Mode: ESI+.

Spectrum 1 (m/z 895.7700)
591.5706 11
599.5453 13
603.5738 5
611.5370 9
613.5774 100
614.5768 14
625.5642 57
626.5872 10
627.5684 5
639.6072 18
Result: Likely formula C56H104O6 ([M+Na]+, ion C56H104NaO6+). Likely class: Glycerolipids. This scan alone may not settle the call. (p = 0.92). Retention time: 28.4 min.

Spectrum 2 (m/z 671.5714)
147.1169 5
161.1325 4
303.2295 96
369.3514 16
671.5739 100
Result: A weak lead: CE 18:2, C45H76O2, [M+Na]+. (p = 0.58). Retention time: 28.4 min.

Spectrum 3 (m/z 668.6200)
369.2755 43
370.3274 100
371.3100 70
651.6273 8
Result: Best ion formula, uncertain: C41H82NO5+. This scan alone may not settle the call. Some main peaks are unassigned, so the spectrum may be mixed. Retention time: 28.4 min.

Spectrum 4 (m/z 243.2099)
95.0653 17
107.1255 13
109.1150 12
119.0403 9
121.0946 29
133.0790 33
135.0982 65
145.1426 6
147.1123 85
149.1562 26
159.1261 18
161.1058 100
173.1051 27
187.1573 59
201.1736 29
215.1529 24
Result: Ion formula C18H27+; adduct and structure open. This scan alone may not settle the call. Some main peaks are unassigned, so the spectrum may be mixed. Retention time: 28.5 min.

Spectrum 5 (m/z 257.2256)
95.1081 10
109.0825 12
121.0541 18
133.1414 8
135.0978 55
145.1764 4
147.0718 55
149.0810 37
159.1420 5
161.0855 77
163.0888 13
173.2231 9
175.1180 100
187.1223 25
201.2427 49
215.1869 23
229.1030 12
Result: Ion formula C19H29+; adduct and structure open. This scan alone may not settle the call. Some main peaks are unassigned, so the spectrum may be mixed. Retention time: 28.5 min.

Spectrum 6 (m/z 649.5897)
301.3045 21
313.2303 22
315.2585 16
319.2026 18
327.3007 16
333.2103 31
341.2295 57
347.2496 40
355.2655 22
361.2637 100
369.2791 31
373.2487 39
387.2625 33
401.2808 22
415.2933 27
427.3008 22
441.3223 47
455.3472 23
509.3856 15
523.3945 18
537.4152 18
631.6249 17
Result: Best ion formula, uncertain: C45H77O2+. This scan alone may not settle the call. Some main peaks are unassigned, so the spectrum may be mixed. Retention time: 28.5 min.

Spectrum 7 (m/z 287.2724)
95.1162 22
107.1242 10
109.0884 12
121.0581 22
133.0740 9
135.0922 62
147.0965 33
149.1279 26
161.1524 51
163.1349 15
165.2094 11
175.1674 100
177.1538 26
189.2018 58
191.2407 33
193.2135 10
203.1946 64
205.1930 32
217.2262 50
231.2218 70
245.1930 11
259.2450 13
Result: Ion formula C21H35+; adduct and structure open. This scan alone may not settle the call. Some main peaks are unassigned, so the spectrum may be mixed. Retention time: 28.5 min.

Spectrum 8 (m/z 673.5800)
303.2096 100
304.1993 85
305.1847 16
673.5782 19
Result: Best ion formula, uncertain: C45H76NaO2+. The selected precursor is its M+2 isotope peak. Retention time: 28.5 min.

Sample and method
Instrument: LTQ Velos ETD
Study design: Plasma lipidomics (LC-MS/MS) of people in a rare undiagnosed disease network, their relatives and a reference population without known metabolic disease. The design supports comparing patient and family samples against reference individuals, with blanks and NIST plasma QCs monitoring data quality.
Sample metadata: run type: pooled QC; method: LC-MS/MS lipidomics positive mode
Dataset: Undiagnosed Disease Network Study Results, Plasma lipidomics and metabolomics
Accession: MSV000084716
